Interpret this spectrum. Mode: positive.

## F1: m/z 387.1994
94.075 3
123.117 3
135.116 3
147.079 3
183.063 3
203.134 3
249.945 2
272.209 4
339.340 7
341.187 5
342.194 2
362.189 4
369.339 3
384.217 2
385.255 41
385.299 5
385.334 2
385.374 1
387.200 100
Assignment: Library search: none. No formula scored well. Low-mass fragments fit 135.116 C10H15+, 123.117 C9H15+. Observed at 566 s.

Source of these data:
MS platform: maXis
Run details: run type: blank
Study: AMG 500 09202016
